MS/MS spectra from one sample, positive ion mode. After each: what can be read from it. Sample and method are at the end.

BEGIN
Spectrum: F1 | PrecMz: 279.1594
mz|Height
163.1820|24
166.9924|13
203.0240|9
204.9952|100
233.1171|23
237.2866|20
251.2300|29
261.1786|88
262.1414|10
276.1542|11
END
Ion formula C16H23O4+; adduct and structure open. A better scan would help confirm this. Some main peaks are unassigned, so the spectrum may be mixed. RT = 29.5 min

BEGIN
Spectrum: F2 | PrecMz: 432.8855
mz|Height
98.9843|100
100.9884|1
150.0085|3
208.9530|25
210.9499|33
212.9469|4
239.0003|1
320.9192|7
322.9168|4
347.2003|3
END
Likely inorganic or metal-containing ion. RT = 29.5 min

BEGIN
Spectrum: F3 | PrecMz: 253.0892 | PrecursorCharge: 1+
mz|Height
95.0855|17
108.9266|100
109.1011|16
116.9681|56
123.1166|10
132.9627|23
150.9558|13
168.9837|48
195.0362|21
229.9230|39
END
By mass alone: 123.1166 C9H15+, 109.1011 C8H13+, 95.0855 C7H11+. RT = 29.6 min

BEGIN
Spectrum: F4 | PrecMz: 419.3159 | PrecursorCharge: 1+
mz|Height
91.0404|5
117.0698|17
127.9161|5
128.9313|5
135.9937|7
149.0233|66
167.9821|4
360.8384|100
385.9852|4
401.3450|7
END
C26H43O4+; most likely C26H42O4 as [M+H]+. No structure assigned. RT = 29.6 min

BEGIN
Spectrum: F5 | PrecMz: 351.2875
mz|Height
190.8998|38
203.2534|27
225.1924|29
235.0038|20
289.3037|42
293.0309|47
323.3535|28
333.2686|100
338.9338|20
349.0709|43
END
Ion formula probably C20H40NaO3+. A better scan would help confirm this. RT = 29.8 min

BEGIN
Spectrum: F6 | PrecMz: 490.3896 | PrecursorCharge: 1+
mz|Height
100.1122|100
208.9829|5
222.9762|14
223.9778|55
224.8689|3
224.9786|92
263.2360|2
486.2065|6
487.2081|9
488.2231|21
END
Ion formula probably C30H52NO4+. A better scan would help confirm this. Some main peaks are unassigned, so the spectrum may be mixed. RT = 29.9 min

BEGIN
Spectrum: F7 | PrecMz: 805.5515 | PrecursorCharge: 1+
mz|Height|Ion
124.9997|3|
133.0856|11|
184.0730|100|C5H15NO4P+
185.0769|12|
190.2273|3|
231.9781|2|
357.4153|2|
434.0486|2|
541.7994|2|
602.5275|4|
END
Ion formula probably C45H78N2O8P+. RT = 29.9 min

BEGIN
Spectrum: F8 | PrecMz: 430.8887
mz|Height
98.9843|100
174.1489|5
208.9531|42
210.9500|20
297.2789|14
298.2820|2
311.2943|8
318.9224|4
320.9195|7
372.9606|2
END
Likely inorganic or metal-containing ion. RT = 30.2 min

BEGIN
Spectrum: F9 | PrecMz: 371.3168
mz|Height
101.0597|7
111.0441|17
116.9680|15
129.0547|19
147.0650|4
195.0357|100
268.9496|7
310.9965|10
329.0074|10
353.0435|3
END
Ion formula C22H43O4+; adduct and structure open. Some main peaks are unassigned, so the spectrum may be mixed. RT = 30.3 min

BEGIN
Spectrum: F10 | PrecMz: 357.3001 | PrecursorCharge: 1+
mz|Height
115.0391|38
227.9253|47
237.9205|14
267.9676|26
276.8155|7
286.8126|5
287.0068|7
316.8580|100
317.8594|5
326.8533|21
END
Ion formula probably C21H41O4+. Some main peaks are unassigned, so the spectrum may be mixed. RT = 30.4 min

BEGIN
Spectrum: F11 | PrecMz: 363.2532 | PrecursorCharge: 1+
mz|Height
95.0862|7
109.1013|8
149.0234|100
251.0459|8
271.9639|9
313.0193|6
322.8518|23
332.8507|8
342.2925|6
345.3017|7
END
Candidate ion formulas, none certain: C22H35O4+ (32% of fragment height). By mass alone: 109.1013 C8H13+, 95.0862 C7H11+. RT = 30.4 min

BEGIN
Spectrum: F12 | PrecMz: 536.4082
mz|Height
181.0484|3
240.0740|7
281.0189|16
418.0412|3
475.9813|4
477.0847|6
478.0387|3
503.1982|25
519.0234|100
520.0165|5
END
Ion formula C28H59NO6P+; adduct and structure open. A better scan would help confirm this. RT = 30.5 min

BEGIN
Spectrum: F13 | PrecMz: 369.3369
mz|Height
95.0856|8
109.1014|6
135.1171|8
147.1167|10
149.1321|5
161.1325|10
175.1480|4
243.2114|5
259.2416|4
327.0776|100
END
By mass alone: 161.1325 C12H17+, 149.1321 C11H17+, 147.1167 C11H15+, 135.1171 C10H15+, 109.1014 C8H13+, 95.0856 C7H11+. RT = 30.6 min

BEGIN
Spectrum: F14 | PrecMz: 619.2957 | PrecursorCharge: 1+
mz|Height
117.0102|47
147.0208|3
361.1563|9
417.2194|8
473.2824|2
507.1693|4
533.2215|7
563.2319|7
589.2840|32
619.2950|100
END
Mass differences fit CH2O to 589.2840, C4H8 to 563.2319. RT = 30.8 min

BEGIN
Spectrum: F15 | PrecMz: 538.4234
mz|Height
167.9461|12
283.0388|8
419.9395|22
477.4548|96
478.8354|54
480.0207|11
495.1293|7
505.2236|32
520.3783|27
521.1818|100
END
Ion formula C28H61NO6P+; adduct and structure open. A better scan would help confirm this. RT = 30.8 min

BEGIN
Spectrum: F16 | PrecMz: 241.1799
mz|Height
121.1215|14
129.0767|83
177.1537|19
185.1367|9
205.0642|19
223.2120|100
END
Ion formula probably C14H25O3+. A better scan would help confirm this. Some main peaks are unassigned, so the spectrum may be mixed. RT = 31.0 min

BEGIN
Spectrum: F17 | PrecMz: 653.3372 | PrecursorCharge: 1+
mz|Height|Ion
117.0101|46|
189.0310|17|C7H10O4P+
245.0937|38|C11H18O4P+
323.1771|20|C18H28O3P+
353.1876|62|C19H30O4P+
383.1985|34|C20H32O5P+
391.1071|53|C16H25O7P2+
417.1590|25|C19H31O6P2+
447.1694|100|C20H33O7P2+
653.3367|49|C34H55O8P2+ (precursor)
END
Ion formula probably C34H55O8P2+. RT = 31.1 min

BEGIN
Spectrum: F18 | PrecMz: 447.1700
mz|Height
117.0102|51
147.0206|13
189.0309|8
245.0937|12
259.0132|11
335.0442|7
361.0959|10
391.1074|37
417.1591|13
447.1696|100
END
Mass differences fit CH2O to 417.1591, C4H8 to 391.1074. RT = 31.2 min

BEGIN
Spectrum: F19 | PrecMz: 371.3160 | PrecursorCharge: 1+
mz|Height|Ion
101.0597|42|C5H9O2+
111.0441|73|C6H7O2+
116.9680|36|
129.0546|55|C6H9O3+
147.0651|10|C6H11O4+
184.8557|3|
195.0357|100|
268.9496|9|
285.0079|4|
310.9952|3|
END
Ion formula C22H43O4+; adduct and structure open. Likely class: Fatty Acyls. RT = 31.3 min

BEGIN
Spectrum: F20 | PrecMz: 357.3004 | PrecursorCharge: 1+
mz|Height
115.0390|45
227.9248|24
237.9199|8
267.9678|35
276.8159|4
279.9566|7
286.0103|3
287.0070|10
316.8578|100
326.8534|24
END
Ion formula probably C21H41O4+. Some main peaks are unassigned, so the spectrum may be mixed. RT = 31.4 min

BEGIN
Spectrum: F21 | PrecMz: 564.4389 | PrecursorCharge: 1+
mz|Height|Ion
104.1070|100|C5H14NO+
124.9998|4|C2H6O4P+
133.0858|2|
167.9797|1|
184.0730|17|C5H15NO4P+
503.2863|2|
564.4379|36|C30H63NO6P+ (precursor)
END
C30H63NO6P+; most likely C30H62NO6P as [M+H]+. No structure assigned. Likely class: Glycerophospholipids. RT = 31.5 min

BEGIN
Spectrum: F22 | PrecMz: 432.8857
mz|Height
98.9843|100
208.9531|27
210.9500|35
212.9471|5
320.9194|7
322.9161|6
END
Likely inorganic or metal-containing ion. RT = 31.6 min

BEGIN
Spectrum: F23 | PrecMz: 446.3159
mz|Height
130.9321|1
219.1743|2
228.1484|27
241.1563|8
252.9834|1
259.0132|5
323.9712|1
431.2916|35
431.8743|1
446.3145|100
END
Candidate ion formulas, none certain: C29H40N3O+ (69% of fragment height). Top candidate: [M+H]+ of C29H39N3O. If C29H40N3O+: assigned ions: 228.1484 C14H18N3+, 219.1743 C15H23O+. RT = 31.7 min

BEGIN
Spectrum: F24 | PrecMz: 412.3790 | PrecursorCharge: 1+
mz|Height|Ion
123.1169|2|
184.1696|1|
189.0157|1|
255.2321|10|C16H31O2+
272.2587|15|C16H34NO2+
301.1414|5|
312.2901|58|C19H38NO2+
328.0816|1|
356.3161|3|C21H42NO3+ (C4H8 lost)
412.3792|100|C25H50NO3+ (precursor)
END
C25H50NO3+; most likely C25H49NO3 as [M+H]+. No structure assigned. Likely class: Fatty Acyls. RT = 31.8 min.
Ranked candidates for C25H49NO3 [M+H]+: CCCCCCCCCCCCCC(=O)OCCN1C(C)(C)CC(O)CC1(C)C (in silico) (0.18) | none of these (0.82)

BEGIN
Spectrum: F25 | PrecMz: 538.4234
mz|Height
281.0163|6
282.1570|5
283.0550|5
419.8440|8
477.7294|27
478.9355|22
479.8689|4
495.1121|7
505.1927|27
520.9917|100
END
Ion formula probably C28H61NO6P+. Some main peaks are unassigned, so the spectrum may be mixed. RT = 31.8 min

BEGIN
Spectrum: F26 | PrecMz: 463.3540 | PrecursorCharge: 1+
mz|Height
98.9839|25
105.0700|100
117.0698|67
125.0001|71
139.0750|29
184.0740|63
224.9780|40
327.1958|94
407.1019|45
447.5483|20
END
By mass alone: 117.0698 C9H9+, 105.0700 C8H9+. RT = 31.8 min

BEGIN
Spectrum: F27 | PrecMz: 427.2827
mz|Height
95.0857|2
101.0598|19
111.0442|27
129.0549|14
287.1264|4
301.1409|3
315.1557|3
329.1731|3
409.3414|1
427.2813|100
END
Candidate ion formulas, none certain: C20H44O7P+ (76% of fragment height); C27H39O4+ (65% of fragment height); C25H40NaO4+ (76% of fragment height). By mass alone: 129.0549 C6H9O3+, 95.0857 C7H11+. RT = 32.2 min

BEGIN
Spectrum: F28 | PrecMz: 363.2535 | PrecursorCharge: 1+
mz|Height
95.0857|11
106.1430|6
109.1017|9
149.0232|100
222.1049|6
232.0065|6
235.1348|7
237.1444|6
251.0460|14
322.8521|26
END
Candidate ion formulas, none certain: C22H35O4+ (39% of fragment height). By mass alone: 109.1017 C8H13+, 95.0857 C7H11+. RT = 32.2 min

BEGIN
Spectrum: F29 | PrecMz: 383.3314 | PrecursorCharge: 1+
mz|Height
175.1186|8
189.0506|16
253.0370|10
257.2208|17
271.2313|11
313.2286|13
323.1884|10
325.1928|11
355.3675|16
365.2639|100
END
Ion formula C27H43O+; adduct and structure open. A better scan would help confirm this. Some main peaks are unassigned, so the spectrum may be mixed. RT = 32.3 min

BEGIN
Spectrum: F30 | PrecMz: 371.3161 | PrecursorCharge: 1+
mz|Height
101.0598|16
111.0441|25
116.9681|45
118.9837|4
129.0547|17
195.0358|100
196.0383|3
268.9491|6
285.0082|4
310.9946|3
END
Ion formula C22H43O4+; adduct and structure open. Some main peaks are unassigned, so the spectrum may be mixed. RT = 32.4 min

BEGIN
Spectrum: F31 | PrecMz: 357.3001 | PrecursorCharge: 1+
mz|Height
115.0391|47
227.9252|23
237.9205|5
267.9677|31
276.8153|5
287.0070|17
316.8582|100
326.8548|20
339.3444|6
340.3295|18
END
Ion formula probably C21H41O4+. Some main peaks are unassigned, so the spectrum may be mixed. RT = 32.5 min

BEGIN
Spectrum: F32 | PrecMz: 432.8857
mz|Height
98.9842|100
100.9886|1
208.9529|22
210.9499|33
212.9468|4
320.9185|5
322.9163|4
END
Likely inorganic or metal-containing ion. RT = 32.8 min

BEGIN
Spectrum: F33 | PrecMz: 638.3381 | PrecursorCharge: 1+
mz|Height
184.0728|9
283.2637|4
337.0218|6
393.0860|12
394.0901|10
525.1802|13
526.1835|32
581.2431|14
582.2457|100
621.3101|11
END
Ion formula probably C33H54NO7P2+. This ion alone may not settle the call. Some main peaks are unassigned, so the spectrum may be mixed. RT = 33.1 min

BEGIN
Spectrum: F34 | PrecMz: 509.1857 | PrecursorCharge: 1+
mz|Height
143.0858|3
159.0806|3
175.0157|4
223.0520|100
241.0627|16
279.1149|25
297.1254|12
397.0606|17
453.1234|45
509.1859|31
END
Likely metal adduct ion. RT = 33.3 min

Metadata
Source: Homo sapiens
MS platform: LTQ Orbitrap Velos
Preparation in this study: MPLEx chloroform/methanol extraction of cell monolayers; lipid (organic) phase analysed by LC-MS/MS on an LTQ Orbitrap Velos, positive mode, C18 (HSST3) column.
Material: cultured lung cells, lipid extract
Strain: Calu-3
Extract: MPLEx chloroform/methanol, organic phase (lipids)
Time: 12 h
Treatment: pandemic H1N1 influenza virus (Cal04)
Method: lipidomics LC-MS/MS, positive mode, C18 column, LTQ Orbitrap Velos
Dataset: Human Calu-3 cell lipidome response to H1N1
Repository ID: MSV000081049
